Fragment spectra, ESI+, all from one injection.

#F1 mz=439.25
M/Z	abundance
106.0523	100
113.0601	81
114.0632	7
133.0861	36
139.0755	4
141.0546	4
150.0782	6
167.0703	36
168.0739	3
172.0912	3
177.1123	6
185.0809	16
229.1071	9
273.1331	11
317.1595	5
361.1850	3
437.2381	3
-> By mass alone: 150.0782 C6H8N5+, 113.0601 C6H9O2+. Retention 8.1 min.

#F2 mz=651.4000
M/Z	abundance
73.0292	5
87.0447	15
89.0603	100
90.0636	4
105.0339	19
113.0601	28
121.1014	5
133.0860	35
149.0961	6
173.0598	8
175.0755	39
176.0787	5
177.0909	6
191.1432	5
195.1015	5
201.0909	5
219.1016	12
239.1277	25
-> By mass alone: 113.0601 C6H9O2+, 89.0603 C4H9O2+, 87.0447 C4H7O2+, 73.0292 C3H5O2+. Commonly read as 89.0603 (polyethylene glycol unit), though other structures fit. Retention 8.1 min.

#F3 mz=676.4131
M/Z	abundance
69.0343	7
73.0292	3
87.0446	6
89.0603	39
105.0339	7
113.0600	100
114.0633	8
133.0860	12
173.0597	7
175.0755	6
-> By mass alone: 113.0600 C6H9O2+, 89.0603 C4H9O2+, 87.0446 C4H7O2+, 69.0343 C4H5O+. Commonly read as 89.0603 (polyethylene glycol unit), though other structures fit. Retention 8.2 min.

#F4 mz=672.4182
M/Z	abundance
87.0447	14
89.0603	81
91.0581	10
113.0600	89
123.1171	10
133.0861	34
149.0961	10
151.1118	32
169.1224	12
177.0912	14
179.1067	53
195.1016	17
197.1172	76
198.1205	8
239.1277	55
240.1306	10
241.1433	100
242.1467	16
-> By mass alone: 123.1171 C9H15+, 113.0600 C6H9O2+, 89.0603 C4H9O2+, 87.0447 C4H7O2+. Commonly read as 89.0603 (polyethylene glycol unit), though other structures fit. Retention 8.1 min.

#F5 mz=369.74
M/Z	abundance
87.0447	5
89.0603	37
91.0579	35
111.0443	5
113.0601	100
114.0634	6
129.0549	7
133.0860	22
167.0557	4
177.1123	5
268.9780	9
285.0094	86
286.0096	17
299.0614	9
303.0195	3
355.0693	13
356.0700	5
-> Likely siloxane background ion. (p = 0.95). Retention 8.0 min.

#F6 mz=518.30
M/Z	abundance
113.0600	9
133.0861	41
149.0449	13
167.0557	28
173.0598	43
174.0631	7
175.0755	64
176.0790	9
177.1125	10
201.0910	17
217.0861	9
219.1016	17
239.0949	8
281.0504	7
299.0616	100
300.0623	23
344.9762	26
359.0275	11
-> Likely siloxane background ion. This scan alone may not settle the call. (p = 0.93). Retention 8.2 min.

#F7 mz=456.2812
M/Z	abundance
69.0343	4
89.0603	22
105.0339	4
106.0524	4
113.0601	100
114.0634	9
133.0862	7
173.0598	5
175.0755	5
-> By mass alone: 113.0601 C6H9O2+, 89.0603 C4H9O2+. Commonly read as 89.0603 (polyethylene glycol unit), though other structures fit. Retention 8.0 min.

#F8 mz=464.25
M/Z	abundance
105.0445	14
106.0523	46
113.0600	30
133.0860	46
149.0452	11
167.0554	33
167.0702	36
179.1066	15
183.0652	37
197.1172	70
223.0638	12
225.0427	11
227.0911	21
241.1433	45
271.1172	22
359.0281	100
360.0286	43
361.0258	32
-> By mass alone: 149.0452 C5H9O5+, 113.0600 C6H9O2+. Retention 8.2 min.

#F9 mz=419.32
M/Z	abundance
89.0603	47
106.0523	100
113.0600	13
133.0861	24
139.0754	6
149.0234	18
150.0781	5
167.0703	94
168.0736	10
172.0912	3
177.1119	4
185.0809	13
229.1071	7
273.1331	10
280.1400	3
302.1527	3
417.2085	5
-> By mass alone: 113.0600 C6H9O2+, 89.0603 C4H9O2+. Commonly read as 89.0603 (polyethylene glycol unit), though other structures fit. Retention 8.0 min.

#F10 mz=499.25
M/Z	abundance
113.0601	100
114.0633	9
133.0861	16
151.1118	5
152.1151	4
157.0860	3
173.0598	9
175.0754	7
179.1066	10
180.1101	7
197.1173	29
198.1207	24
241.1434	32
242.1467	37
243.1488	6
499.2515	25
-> By mass alone: 113.0601 C6H9O2+. Retention 8.2 min.

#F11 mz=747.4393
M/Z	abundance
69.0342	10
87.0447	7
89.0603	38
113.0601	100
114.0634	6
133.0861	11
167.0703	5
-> By mass alone: 113.0601 C6H9O2+, 89.0603 C4H9O2+, 87.0447 C4H7O2+, 69.0342 C4H5O+. Commonly read as 89.0603 (polyethylene glycol unit), though other structures fit. Retention 8.1 min.

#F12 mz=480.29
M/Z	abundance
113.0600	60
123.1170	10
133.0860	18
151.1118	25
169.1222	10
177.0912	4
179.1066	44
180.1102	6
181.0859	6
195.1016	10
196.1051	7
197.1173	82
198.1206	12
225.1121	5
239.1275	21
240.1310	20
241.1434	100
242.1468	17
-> By mass alone: 123.1170 C9H15+, 113.0600 C6H9O2+. Retention 8.0 min.

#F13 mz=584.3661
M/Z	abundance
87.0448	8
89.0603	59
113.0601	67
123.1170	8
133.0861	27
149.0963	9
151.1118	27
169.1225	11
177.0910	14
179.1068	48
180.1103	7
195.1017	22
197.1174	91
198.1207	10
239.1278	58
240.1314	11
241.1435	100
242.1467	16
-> By mass alone: 123.1170 C9H15+, 113.0601 C6H9O2+, 89.0603 C4H9O2+, 87.0448 C4H7O2+. Commonly read as 89.0603 (polyethylene glycol unit), though other structures fit. Retention 8.1 min.

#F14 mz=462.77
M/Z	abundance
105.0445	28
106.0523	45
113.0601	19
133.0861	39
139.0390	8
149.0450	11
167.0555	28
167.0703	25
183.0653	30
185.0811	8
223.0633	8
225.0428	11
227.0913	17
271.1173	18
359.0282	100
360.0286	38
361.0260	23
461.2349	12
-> Likely siloxane background ion. (p = 0.95). Retention 8.2 min.

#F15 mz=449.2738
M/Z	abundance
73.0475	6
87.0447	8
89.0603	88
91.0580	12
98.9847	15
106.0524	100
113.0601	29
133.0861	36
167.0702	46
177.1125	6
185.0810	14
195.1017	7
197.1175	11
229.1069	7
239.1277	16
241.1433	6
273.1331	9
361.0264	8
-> By mass alone: 113.0601 C6H9O2+, 89.0603 C4H9O2+, 87.0447 C4H7O2+. Commonly read as 89.0603 (polyethylene glycol unit), though other structures fit. Retention 8.2 min.

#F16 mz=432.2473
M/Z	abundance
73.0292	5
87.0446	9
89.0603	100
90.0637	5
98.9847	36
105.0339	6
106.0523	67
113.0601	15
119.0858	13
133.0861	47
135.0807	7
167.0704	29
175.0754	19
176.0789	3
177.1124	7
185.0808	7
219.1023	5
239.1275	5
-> By mass alone: 119.0858 C9H11+, 113.0601 C6H9O2+, 89.0603 C4H9O2+, 87.0446 C4H7O2+, 73.0292 C3H5O2+. Commonly read as 89.0603 (polyethylene glycol unit), though other structures fit. Retention 8.2 min.

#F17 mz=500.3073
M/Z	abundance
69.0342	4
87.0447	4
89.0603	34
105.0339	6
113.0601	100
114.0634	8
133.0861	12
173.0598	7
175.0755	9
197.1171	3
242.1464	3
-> By mass alone: 113.0601 C6H9O2+, 89.0603 C4H9O2+. Commonly read as 89.0603 (polyethylene glycol unit), though other structures fit. Retention 8.2 min.

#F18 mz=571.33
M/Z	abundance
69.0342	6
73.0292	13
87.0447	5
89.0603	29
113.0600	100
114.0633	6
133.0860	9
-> By mass alone: 113.0600 C6H9O2+, 89.0603 C4H9O2+, 73.0292 C3H5O2+, 69.0342 C4H5O+. Commonly read as 89.0603 (polyethylene glycol unit), though other structures fit. Retention 8.1 min.

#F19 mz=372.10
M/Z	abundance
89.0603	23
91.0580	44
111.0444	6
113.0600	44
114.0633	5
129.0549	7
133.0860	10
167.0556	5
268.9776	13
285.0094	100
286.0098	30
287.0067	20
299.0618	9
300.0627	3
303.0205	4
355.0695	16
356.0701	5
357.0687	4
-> Likely siloxane background ion. (p = 0.95). Retention 7.9 min.

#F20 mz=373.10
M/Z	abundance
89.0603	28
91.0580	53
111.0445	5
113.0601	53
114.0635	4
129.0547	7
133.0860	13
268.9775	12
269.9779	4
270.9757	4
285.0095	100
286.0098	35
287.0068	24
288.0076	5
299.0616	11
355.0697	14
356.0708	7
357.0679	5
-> By mass alone: 113.0601 C6H9O2+, 89.0603 C4H9O2+. Commonly read as 89.0603 (polyethylene glycol unit), though other structures fit. Retention 8.0 min.

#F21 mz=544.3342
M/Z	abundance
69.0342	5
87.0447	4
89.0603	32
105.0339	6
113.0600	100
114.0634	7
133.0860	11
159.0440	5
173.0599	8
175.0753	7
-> By mass alone: 113.0600 C6H9O2+, 89.0603 C4H9O2+, 69.0342 C4H5O+. Commonly read as 89.0603 (polyethylene glycol unit), though other structures fit. Retention 8.0 min.

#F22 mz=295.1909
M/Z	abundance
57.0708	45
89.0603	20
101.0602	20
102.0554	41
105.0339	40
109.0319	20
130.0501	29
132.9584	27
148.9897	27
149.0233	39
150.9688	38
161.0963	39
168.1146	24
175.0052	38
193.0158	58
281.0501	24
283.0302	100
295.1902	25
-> By mass alone: 102.0554 C4H8NO2+, 101.0602 C5H9O2+, 89.0603 C4H9O2+, 57.0708 C4H9+. Commonly read as 89.0603 (polyethylene glycol unit), though other structures fit. Retention 8.0 min.

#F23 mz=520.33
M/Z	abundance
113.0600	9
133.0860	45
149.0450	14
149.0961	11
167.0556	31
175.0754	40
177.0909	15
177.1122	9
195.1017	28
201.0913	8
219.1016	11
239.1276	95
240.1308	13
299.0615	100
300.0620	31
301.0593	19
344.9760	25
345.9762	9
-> Likely siloxane background ion. (p = 0.95). Retention 7.9 min.

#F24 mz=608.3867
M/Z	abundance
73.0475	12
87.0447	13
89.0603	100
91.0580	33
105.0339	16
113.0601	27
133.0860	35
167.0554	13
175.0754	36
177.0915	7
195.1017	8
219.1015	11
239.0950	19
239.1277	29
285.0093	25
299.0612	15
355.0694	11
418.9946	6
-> By mass alone: 113.0601 C6H9O2+, 89.0603 C4H9O2+, 87.0447 C4H7O2+. Commonly read as 89.0603 (polyethylene glycol unit), though other structures fit. Retention 8.0 min.

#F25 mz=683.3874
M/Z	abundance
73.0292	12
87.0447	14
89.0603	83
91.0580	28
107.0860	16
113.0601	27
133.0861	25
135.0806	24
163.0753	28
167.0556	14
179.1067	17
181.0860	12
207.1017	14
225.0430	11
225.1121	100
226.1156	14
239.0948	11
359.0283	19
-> By mass alone: 113.0601 C6H9O2+, 107.0860 C8H11+, 89.0603 C4H9O2+, 87.0447 C4H7O2+, 73.0292 C3H5O2+. Commonly read as 89.0603 (polyethylene glycol unit), though other structures fit. Retention 8.0 min.

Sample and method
Sample origin: Theonella swinhoei
Acquired on: Q Exactive
Preparation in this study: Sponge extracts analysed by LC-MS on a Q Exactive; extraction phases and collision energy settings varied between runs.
Data set: Theonella swinhoei (white chemotype)
